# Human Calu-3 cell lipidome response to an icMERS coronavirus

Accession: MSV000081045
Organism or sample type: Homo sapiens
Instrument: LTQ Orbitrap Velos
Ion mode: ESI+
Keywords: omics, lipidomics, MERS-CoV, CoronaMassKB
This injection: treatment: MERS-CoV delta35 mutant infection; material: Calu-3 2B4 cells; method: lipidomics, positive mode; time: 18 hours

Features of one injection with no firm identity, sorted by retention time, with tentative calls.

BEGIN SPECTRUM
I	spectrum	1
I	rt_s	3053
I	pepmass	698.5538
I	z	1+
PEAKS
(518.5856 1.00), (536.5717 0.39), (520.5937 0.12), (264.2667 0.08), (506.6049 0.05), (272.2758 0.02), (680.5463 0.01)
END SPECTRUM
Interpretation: Likely inorganic or metal-containing ion. Confidence 0.80.

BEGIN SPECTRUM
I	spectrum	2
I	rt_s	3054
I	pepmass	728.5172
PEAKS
(146.9819 1.00) [C2H5NaO4P+], (545.4541 0.89) [C33H62NaO4+ loss of C5H14NO4P], (669.4454 0.63) [C35H67NaO8P+ loss of C3H9N], (523.4717 0.55), (728.5201 0.36) [C38H76NNaO8P+ (precursor)], (441.2380 0.04), (413.2067 0.03), (184.0735 0.03)
(546.4548 0.02), (670.4541 0.02), (524.4740 0.02), (211.2058 0.01), (500.3101 0.01), (239.2372 0.01), (478.3305 0.01)
END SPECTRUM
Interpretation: Ion C38H76NNaO8P+, likely [M+Na]+ of C38H76NO8P; structure open. Confidence 0.90.

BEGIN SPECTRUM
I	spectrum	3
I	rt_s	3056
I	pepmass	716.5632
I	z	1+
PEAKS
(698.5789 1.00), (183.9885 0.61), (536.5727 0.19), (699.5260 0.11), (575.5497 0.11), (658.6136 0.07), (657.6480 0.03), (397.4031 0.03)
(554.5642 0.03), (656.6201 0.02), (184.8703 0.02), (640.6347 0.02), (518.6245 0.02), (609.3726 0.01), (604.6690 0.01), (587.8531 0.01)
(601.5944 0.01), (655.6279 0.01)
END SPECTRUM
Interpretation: Tentative composition C40H78NO9+. A better scan would help confirm this.

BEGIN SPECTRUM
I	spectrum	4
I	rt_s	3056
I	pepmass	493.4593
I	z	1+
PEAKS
(97.1010 1.00) [C7H13+], (403.3936 0.97) [C28H51O+ loss of C4H10O2], (111.1168 0.73) [C8H15+], (421.4040 0.61) [C28H53O2+ loss of C4H8O], (493.4604 0.55) [C32H61O3+ (precursor)], (393.4092 0.46) [C27H53O+ loss of C5H8O2], (95.0854 0.46) [C7H11+], (109.1011 0.42) [C8H13+]
(123.1168 0.33) [C9H15+], (125.1326 0.30) [C9H17+], (385.3832 0.30), (375.3985 0.22) [C27H51+ loss of C5H10O3], (137.1326 0.19) [C10H17+], (135.1169 0.17) [C10H15+], (149.1326 0.16) [C11H17+], (439.4149 0.14) [C28H55O3+ loss of C4H6]
(121.1012 0.13) [C9H13+], (139.1120 0.13) [C9H15O+]
END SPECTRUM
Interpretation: Tentative composition C32H61O3+. Another ion of the same compound would help confirm this. Confidence 0.54.

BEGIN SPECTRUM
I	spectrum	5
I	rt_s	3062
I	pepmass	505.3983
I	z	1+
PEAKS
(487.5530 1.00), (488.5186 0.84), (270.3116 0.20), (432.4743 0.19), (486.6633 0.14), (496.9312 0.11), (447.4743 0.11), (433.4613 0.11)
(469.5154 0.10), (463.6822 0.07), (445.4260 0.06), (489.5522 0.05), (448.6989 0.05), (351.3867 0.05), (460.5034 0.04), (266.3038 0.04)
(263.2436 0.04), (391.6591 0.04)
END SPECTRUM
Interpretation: Likely siloxane background ion. A better scan would help confirm this. Confidence 0.93.

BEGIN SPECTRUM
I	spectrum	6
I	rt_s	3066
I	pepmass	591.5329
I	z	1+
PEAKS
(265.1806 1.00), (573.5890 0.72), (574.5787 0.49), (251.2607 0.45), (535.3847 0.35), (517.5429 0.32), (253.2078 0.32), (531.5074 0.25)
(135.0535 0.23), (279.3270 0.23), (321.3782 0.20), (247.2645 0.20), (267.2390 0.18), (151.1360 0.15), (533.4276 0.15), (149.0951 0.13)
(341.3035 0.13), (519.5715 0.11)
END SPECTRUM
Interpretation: Tentative composition C38H71O4+.

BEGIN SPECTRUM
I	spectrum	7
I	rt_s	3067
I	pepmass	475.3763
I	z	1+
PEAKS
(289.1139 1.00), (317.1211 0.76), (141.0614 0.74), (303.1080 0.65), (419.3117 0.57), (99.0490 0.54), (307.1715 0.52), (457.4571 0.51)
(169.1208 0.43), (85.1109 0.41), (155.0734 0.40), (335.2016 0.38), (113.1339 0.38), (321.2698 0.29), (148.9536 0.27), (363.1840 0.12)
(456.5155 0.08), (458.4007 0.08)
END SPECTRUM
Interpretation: Composition C30H51O4+; not identified further. A better scan would help confirm this. Some main peaks are unassigned, so the spectrum may be mixed.

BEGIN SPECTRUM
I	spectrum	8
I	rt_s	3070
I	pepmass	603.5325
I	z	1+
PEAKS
(603.5355 1.00) [C39H71O4+ (precursor)], (95.0854 0.49) [C7H11+], (341.3051 0.47) [C21H41O3+], (109.1011 0.34) [C8H13+], (123.1169 0.21) [C9H15+], (97.1011 0.19) [C7H13+], (121.1013 0.17) [C9H13+], (135.1170 0.14) [C10H15+]
(265.2531 0.10) [C18H33O+], (137.1326 0.09) [C10H17+], (111.1169 0.09) [C8H15+], (107.0855 0.08) [C8H11+], (93.0697 0.08) [C7H9+], (149.1326 0.08) [C11H17+], (133.1014 0.07) [C10H13+], (161.1326 0.07) [C12H17+]
(263.2374 0.07) [C18H31O+], (163.1483 0.07) [C12H19+]
END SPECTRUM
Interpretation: Ion C39H71O4+, likely [M+H-H2O]+ of C39H72O5; structure open. Confidence 0.90.

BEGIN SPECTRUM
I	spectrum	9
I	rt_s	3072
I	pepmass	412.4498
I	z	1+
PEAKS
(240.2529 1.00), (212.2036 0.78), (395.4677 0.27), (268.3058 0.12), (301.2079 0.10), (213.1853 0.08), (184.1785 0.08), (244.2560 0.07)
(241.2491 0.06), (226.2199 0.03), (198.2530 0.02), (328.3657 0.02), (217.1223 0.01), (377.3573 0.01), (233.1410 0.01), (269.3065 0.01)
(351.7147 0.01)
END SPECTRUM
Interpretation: Composition C27H58NO+; not identified further. A better scan would help confirm this. Some main peaks are unassigned, so the spectrum may be mixed.

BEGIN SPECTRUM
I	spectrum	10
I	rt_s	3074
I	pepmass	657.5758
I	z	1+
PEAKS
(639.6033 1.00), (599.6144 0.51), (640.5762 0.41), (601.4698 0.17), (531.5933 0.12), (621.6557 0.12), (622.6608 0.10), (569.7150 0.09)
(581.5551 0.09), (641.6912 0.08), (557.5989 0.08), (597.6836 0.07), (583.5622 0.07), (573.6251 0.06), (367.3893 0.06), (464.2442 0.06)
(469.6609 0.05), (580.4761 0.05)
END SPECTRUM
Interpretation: Likely inorganic or metal-containing ion. Confidence 0.65.

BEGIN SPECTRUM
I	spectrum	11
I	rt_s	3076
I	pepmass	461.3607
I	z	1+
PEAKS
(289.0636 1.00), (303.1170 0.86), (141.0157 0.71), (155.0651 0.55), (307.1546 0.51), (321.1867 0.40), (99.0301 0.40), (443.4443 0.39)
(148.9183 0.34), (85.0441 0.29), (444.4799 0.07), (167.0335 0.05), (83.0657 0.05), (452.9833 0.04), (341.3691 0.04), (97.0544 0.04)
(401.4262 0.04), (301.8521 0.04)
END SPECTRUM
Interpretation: Composition C29H49O4+; not identified further. A better scan would help confirm this. Some main peaks are unassigned, so the spectrum may be mixed.

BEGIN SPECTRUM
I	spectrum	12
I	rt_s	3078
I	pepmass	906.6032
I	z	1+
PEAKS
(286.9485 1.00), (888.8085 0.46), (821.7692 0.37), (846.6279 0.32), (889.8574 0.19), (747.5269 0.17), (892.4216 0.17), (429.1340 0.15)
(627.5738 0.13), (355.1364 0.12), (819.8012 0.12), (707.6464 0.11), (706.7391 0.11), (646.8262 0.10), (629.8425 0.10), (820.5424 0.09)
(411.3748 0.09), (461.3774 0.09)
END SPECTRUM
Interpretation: Tentative composition C47H89NO13P+. A better scan would help confirm this.

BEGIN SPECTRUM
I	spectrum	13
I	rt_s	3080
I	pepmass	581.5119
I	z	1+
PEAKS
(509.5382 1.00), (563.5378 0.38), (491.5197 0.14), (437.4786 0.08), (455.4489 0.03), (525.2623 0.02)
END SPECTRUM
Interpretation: Tentative composition C36H69O5+. A better scan would help confirm this. Some main peaks are unassigned, so the spectrum may be mixed.

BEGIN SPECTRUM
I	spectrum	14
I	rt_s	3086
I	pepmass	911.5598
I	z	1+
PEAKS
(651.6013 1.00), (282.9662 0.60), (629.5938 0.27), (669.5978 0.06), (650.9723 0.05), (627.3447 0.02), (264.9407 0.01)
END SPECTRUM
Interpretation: Probably PI 38:3, C47H85O13P, as [M+Na]+. A better scan would help confirm this. Confidence 0.90.

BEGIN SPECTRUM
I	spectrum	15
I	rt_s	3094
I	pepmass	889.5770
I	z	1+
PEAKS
(629.6251 1.00) [C43H81O2+], (871.7872 0.18), (345.3133 0.07), (605.3353 0.05), (660.5472 0.05), (871.1107 0.05), (661.5079 0.04), (726.7330 0.04)
(690.6224 0.04), (804.7068 0.04), (830.7192 0.03), (583.3871 0.03), (630.3398 0.03), (632.4919 0.03), (829.7357 0.03), (831.6924 0.03)
(872.7212 0.02), (704.7906 0.02)
END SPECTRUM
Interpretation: Tentatively the lipid PI 38:3 (C47H85O13P, [M+H]+). A better scan would help confirm this. Confidence 0.69.

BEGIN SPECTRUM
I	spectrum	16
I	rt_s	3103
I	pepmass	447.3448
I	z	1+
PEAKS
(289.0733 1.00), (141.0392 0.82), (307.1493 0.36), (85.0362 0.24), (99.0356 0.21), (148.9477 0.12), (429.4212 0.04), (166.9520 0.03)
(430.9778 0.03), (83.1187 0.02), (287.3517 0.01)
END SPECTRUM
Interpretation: Tentative composition C28H47O4+. A better scan would help confirm this. Some main peaks are unassigned, so the spectrum may be mixed.

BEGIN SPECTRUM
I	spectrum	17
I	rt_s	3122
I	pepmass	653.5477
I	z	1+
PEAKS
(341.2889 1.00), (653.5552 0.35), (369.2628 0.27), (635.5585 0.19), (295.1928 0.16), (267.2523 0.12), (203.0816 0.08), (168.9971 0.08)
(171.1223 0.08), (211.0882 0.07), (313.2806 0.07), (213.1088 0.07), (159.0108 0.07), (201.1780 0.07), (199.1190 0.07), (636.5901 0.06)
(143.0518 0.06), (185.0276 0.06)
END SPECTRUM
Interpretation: Composition C43H73O4+; not identified further. A better scan would help confirm this. Some main peaks are unassigned, so the spectrum may be mixed.

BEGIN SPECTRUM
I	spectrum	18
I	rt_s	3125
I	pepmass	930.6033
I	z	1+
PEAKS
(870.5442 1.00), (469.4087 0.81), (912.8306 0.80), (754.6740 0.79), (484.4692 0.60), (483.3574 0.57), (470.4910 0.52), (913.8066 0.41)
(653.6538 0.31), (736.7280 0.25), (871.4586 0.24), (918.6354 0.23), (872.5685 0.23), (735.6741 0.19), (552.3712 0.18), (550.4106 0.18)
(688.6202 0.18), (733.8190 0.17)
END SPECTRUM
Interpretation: Tentative composition C49H89NO13P+. A better scan would help confirm this.

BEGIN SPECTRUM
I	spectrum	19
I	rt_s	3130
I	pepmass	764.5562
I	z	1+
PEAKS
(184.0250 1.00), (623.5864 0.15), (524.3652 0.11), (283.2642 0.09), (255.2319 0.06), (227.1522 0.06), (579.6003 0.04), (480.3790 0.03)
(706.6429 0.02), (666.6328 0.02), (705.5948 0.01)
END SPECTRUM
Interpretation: Tentative composition C44H79NO7P+. Another ion of the same compound would help confirm this.

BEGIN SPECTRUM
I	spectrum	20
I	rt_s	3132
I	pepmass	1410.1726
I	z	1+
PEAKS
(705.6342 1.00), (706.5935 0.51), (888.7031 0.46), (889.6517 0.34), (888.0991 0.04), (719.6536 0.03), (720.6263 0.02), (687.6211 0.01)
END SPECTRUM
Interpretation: Tentative composition C78H163N4O12P2+. Another ion of the same compound would help confirm this. Some main peaks are unassigned, so the spectrum may be mixed.

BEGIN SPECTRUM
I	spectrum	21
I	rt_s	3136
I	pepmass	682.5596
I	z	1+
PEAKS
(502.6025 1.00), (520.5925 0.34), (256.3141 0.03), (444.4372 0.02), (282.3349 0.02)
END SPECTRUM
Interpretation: Composition C40H76NO7+; not identified further. A better scan would help confirm this. Some main peaks are unassigned, so the spectrum may be mixed.

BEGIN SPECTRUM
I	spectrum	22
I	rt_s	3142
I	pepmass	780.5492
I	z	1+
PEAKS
(146.9819 1.00) [C2H5NaO4P+], (597.4855 0.78), (575.5040 0.49) [C37H67O4+], (721.4779 0.18) [C39H71NaO8P+ loss of C3H9N], (184.0735 0.13), (780.5516 0.06) [C42H80NNaO8P+ (precursor)], (467.2537 0.05) [C23H41NaO6P+], (598.4913 0.05)
(439.2221 0.04), (576.5078 0.03), (265.2529 0.03), (237.2215 0.03), (135.1170 0.02), (121.1013 0.01), (95.0854 0.01), (504.3453 0.01)
(476.3141 0.01), (722.4840 0.01)
END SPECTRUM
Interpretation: Ion C42H80NNaO8P+, likely [M+Na]+ of C42H80NO8P; structure open. Likely class: Glycerophospholipids. Confidence 0.82.

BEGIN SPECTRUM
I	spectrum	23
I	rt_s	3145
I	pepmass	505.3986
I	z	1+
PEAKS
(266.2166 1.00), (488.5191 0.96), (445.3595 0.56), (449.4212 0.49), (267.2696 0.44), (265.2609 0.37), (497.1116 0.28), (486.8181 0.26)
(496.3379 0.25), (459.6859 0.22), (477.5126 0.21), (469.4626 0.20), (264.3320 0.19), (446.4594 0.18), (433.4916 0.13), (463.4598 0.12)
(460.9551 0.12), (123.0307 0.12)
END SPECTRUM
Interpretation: Tentative composition C30H53N2O4+. A better scan would help confirm this.

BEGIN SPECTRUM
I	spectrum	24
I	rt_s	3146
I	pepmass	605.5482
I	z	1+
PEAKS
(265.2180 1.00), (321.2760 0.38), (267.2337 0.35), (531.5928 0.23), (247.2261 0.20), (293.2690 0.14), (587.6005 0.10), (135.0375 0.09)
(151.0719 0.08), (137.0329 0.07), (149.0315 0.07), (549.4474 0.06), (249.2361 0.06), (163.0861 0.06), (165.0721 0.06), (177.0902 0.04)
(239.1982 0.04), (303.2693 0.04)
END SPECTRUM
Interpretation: Composition C39H73O4+; not identified further. A better scan would help confirm this.

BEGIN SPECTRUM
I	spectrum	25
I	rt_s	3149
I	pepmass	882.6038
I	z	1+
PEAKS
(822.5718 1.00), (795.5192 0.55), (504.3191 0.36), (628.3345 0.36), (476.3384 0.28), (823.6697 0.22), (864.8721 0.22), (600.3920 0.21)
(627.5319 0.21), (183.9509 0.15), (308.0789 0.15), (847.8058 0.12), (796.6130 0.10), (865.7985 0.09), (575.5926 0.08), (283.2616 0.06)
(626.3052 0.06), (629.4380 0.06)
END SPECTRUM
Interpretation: Tentative composition C45H89NO13P+. Another ion of the same compound would help confirm this.
